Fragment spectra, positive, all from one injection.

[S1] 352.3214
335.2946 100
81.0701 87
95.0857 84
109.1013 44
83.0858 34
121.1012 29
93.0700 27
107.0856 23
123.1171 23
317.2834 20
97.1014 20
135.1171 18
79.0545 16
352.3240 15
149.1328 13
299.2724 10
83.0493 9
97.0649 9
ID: Tentatively the lipid FA 22:3 (C22H38O2, [M+NH4]+). Confidence 0.54. Eluted at 14.1 min.
Assigned peaks: 79.0545 = C6H7+; 81.0701 = C6H9+; 83.0493 = C5H7O+; 83.0858 = C6H11+; 93.0700 = C7H9+; 95.0857 = C7H11+; 97.0649 = C6H9O+; 97.1014 = C7H13+; 107.0856 = C8H11+; 109.1013 = C8H13+; 121.1012 = C9H13+; 123.1171 = C9H15+; 135.1171 = C10H15+; 149.1328 = C11H17+; 299.2724 = C22H35+ (loss of 2 H2O + NH3); 317.2834 = C22H37O+ (loss of H2O + NH3); 335.2946 = C22H39O2+ (loss of NH3); 352.3240 = precursor

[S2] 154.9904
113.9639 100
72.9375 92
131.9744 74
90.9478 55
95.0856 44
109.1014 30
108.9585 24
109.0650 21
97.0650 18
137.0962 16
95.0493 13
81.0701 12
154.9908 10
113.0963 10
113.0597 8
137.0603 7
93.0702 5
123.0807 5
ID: Reads as inorganic or metal-containing ion. Confidence 0.80. Eluted at 14.2 min.

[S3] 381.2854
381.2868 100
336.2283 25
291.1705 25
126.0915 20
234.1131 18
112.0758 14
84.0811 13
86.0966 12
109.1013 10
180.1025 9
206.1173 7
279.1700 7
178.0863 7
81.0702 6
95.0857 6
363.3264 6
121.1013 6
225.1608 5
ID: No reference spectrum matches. Formula: undetermined. Mass differences fit C2H7N to 336.2283. Low-mass fragments fit 126.0915 C7H12NO+, 121.1013 C9H13+, 112.0758 C6H10NO+, 109.1013 C8H13+, 95.0857 C7H11+, 86.0966 C5H12N+, 84.0811 C5H10N+, 81.0702 C6H9+. Eluted at 14.2 min.

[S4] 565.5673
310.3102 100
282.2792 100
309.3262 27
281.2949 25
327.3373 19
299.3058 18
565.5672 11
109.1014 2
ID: [M+H]+ of C36H72N2O2; probably N-[2-(hexadecanoylamino)ethyl]octadecanamide, CCCCCCCCCCCCCCCCCC(=O)NCCNC(=O)CCCCCCCCCCCCCCC or a near isomer. Class: Fatty Acyls. Confidence 0.73. Eluted at 14.2 min.
Ranked candidates for C36H72N2O2 [M+H]+: N-[2-(hexadecanoylamino)ethyl]octadecanamide, CCCCCCCCCCCCCCCCCC(=O)NCCNC(=O)CCCCCCCCCCCCCCC: 0.73; not listed: 0.27
Assigned peaks: 281.2949 = C18H37N2+; 282.2792 = C18H36NO+; 299.3058 = C18H39N2O+; 309.3262 = C20H41N2+; 310.3102 = C20H40NO+; 327.3373 = C20H43N2O+; 565.5672 = precursor

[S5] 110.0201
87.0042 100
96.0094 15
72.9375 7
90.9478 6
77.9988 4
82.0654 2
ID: Likely magnesium adduct ion: MgC2H4N3O+. Confidence 0.92. Eluted at 14.3 min.

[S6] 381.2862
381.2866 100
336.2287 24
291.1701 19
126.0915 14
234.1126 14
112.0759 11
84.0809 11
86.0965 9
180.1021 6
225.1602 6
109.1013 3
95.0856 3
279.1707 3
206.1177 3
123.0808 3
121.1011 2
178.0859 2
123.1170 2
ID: Tentatively CCCCN1C(=O)C(CC(=O)NCCCN(C)C)CC(C(=O)N(C)C)=C1C (C20H36N4O3, [M+H]+). This scan alone may not settle the call. Confidence 0.50. Eluted at 14.3 min.
Ranked candidates for C20H36N4O3 [M+H]+: CCCCN1C(=O)C(CC(=O)NCCCN(C)C)CC(C(=O)N(C)C)=C1C: 0.50; not listed: 0.50
Assigned peaks: 84.0809 = C5H10N+; 86.0965 = C5H12N+; 95.0856 = C7H11+; 109.1013 = C8H13+; 112.0759 = C6H10NO+; 121.1011 = C9H13+; 123.0808 = C8H11O+; 123.1170 = C9H15+; 126.0915 = C7H12NO+; 178.0859 = C10H12NO2+; 180.1021 = C10H14NO2+; 206.1177 = C12H16NO2+; 225.1602 = C12H21N2O2+; 279.1707 = C15H23N2O3+; 336.2287 = C18H30N3O3+ (loss of C2H7N); 381.2866 = precursor

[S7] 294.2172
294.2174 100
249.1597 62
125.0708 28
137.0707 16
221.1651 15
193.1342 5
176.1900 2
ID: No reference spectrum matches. Ranked ion formulas (unconfirmed): C16H28N3O2+ (score 0.68, explains 94%). Under C16H28N3O2+: peaks explained: 249.1597 C14H21N2O2+, 221.1651 C13H21N2O+, 193.1342 C11H17N2O+, 137.0707 C7H9N2O+, 125.0708 C6H9N2O+. Mass differences fit C2H7N to 249.1597. Eluted at 14.4 min.

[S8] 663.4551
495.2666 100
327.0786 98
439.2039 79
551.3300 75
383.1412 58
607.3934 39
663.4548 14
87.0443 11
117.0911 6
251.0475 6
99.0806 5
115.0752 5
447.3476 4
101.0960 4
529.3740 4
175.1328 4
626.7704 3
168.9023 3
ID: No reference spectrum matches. Ranked ion formulas (unconfirmed): C42H64O4P+ (score 0.40, explains 89%). Mass differences fit C4H8 to 607.3934. Low-mass fragments fit 117.0911 C6H13O2+, 99.0806 C6H11O+, 87.0443 C4H7O2+. Eluted at 14.4 min.

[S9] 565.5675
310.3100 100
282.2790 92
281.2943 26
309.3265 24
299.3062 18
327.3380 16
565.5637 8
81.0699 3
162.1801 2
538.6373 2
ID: [M+H]+ of C36H72N2O2; probably N-[2-(hexadecanoylamino)ethyl]octadecanamide, CCCCCCCCCCCCCCCCCC(=O)NCCNC(=O)CCCCCCCCCCCCCCC or a near isomer. Class: Fatty Acyls. Confidence 0.73. Eluted at 14.4 min.
Ranked candidates for C36H72N2O2 [M+H]+: N-[2-(hexadecanoylamino)ethyl]octadecanamide, CCCCCCCCCCCCCCCCCC(=O)NCCNC(=O)CCCCCCCCCCCCCCC: 0.73; not listed: 0.27
Assigned peaks: 281.2943 = C18H37N2+; 282.2790 = C18H36NO+; 299.3062 = C18H39N2O+; 309.3265 = C20H41N2+; 310.3100 = C20H40NO+; 327.3380 = C20H43N2O+; 565.5637 = precursor

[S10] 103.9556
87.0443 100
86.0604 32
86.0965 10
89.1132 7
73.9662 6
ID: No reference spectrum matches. Formula: undetermined. Eluted at 14.6 min.

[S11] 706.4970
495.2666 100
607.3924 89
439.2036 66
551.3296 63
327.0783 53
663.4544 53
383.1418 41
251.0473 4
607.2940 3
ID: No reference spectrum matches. Ranked ion formulas (unconfirmed): C44H69NO4P+ (score 0.09, explains 95%). Eluted at 14.6 min.

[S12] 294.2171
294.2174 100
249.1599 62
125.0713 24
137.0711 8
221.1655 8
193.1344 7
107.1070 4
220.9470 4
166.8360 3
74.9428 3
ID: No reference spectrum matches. Ranked ion formulas (unconfirmed): C16H28N3O2+ (score 0.38, explains 74%). Mass differences fit C2H7N to 249.1599. Low-mass fragments fit 137.0711 C7H9N2O+, 125.0713 C6H9N2O+. Eluted at 14.6 min.

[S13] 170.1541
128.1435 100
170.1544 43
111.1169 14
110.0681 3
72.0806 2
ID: Likely formula C10H19NO ([M+H]+, ion C10H20NO+). Confidence 0.84. Eluted at 14.6 min.
Ranked candidates for C10H19NO [M+H]+: N-oct-7-enylacetamide, C=CCCCCCCNC(C)=O: 0.11; not listed: 0.89
Assigned peaks: 111.1169 = C8H15+ (loss of C2H5NO); 128.1435 = C8H18N+ (loss of C2H2O); 170.1544 = precursor

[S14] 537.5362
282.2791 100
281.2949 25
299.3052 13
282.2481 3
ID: [M+H]+ of C34H68N2O2; probably N-[2-(hexadecanoylamino)ethyl]hexadecanamide, CCCCCCCCCCCCCCCC(=O)NCCNC(=O)CCCCCCCCCCCCCCC or a near isomer. Class: Fatty Acyls. Confidence 0.73. Eluted at 14.6 min.
Ranked candidates for C34H68N2O2 [M+H]+: N-[2-(hexadecanoylamino)ethyl]hexadecanamide, CCCCCCCCCCCCCCCC(=O)NCCNC(=O)CCCCCCCCCCCCCCC: 0.73; 2-hexyl-N-[2-(2-hexyldecanoylamino)ethyl]decanamide, CCCCCCCCC(CCCCCC)C(=O)NCCNC(=O)C(CCCCCC)CCCCCCCC: 0.04; not listed: 0.23
Assigned peaks: 281.2949 = C18H37N2+; 282.2791 = C18H36NO+; 299.3052 = C18H39N2O+

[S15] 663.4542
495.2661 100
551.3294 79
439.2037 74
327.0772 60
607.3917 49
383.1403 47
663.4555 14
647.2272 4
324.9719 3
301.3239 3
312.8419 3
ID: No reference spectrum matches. Ranked ion formulas (unconfirmed): C42H64O4P+ (score 0.46, explains 87%). Mass differences fit C4H8 to 607.3917. Eluted at 14.7 min.

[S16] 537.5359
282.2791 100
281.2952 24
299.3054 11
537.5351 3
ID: [M+H]+ of C34H68N2O2; probably N-[2-(hexadecanoylamino)ethyl]hexadecanamide, CCCCCCCCCCCCCCCC(=O)NCCNC(=O)CCCCCCCCCCCCCCC or a near isomer. Class: Fatty Acyls. Confidence 0.73. Eluted at 14.8 min.
Ranked candidates for C34H68N2O2 [M+H]+: N-[2-(hexadecanoylamino)ethyl]hexadecanamide, CCCCCCCCCCCCCCCC(=O)NCCNC(=O)CCCCCCCCCCCCCCC: 0.73; 2-hexyl-N-[2-(2-hexyldecanoylamino)ethyl]decanamide, CCCCCCCCC(CCCCCC)C(=O)NCCNC(=O)C(CCCCCC)CCCCCCCC: 0.04; not listed: 0.23
Assigned peaks: 281.2952 = C18H37N2+; 282.2791 = C18H36NO+; 299.3054 = C18H39N2O+; 537.5351 = precursor

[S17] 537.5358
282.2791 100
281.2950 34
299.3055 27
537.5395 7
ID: [M+H]+ of C34H68N2O2; probably N-[2-(hexadecanoylamino)ethyl]hexadecanamide, CCCCCCCCCCCCCCCC(=O)NCCNC(=O)CCCCCCCCCCCCCCC or a near isomer. Class: Fatty Acyls. Confidence 0.73. Eluted at 15.0 min.
Ranked candidates for C34H68N2O2 [M+H]+: N-[2-(hexadecanoylamino)ethyl]hexadecanamide, CCCCCCCCCCCCCCCC(=O)NCCNC(=O)CCCCCCCCCCCCCCC: 0.73; 2-hexyl-N-[2-(2-hexyldecanoylamino)ethyl]decanamide, CCCCCCCCC(CCCCCC)C(=O)NCCNC(=O)C(CCCCCC)CCCCCCCC: 0.04; not listed: 0.23
Assigned peaks: 281.2950 = C18H37N2+; 282.2791 = C18H36NO+; 299.3055 = C18H39N2O+; 537.5395 = precursor

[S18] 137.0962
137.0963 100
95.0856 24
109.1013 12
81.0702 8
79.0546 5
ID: Likely formula C9H12O ([M+H]+, ion C9H13O+). Confidence 0.78. Eluted at 15.2 min.
Ranked candidates for C9H12O [M+H]+: 4-methylidene-2,5,6,6a-tetrahydro-1H-pentalen-2-ol, C=C1CCC2CC(O)C=C12: 0.12; 5-ethenyl-2-oxatricyclo[3.2.1.01,3]octane, C=CC12CCC3(C1)OC3C2: 0.03; not listed: 0.85
Assigned peaks: 79.0546 = C6H7+ (loss of C3H6O); 81.0702 = C6H9+ (loss of C3H4O); 95.0856 = C7H11+ (loss of C2H2O); 109.1013 = C8H13+ (loss of CO); 137.0963 = precursor

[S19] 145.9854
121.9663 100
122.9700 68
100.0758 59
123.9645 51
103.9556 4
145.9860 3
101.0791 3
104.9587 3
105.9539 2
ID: Reads as inorganic or metal-containing ion. Confidence 0.80. Eluted at 15.2 min.

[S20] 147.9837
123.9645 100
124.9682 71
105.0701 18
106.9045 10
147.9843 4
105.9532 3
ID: Reads as inorganic or metal-containing ion. Confidence 0.80. Eluted at 15.3 min.

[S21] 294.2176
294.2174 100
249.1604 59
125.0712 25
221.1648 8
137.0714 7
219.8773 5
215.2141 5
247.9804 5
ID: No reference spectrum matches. Ranked ion formulas (unconfirmed): C16H28N3O2+ (score 0.82, explains 73%). Top candidate: [M+H]+ of C16H27N3O2. Under C16H28N3O2+: main product ions: 249.1604 C14H21N2O2+, 221.1648 C13H21N2O+, 137.0714 C7H9N2O+, 125.0712 C6H9N2O+. Mass differences fit C2H7N to 249.1604. Eluted at 15.3 min.

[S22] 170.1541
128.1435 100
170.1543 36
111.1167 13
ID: Likely formula C10H19NO ([M+H]+, ion C10H20NO+). Confidence 0.89. Eluted at 15.4 min.
Assigned peaks: 111.1167 = C8H15+ (loss of C2H5NO); 128.1435 = C8H18N+ (loss of C2H2O); 170.1543 = precursor

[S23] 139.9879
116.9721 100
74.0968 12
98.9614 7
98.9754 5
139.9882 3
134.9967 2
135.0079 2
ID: Reads as inorganic or metal-containing ion. This scan alone may not settle the call. Confidence 0.78. Eluted at 15.5 min.

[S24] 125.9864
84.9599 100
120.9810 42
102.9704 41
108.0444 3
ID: Likely calcium adduct ion: CaC3H4NO2+. Confidence 0.65. Eluted at 15.5 min.

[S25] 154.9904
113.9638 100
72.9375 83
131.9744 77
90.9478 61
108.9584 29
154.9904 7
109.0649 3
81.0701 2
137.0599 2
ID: Reads as inorganic or metal-containing ion. Confidence 0.80. Eluted at 15.6 min.

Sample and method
Species: Solanum lycopersicum
Mass spectrometer: Q Exactive
Preparation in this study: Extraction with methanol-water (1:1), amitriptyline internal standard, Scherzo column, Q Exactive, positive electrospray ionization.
Extract: methanol-water (1:1)
Method: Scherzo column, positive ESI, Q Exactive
Material: Core
Dataset: Tomato Endophyte Positive Mode
Accession: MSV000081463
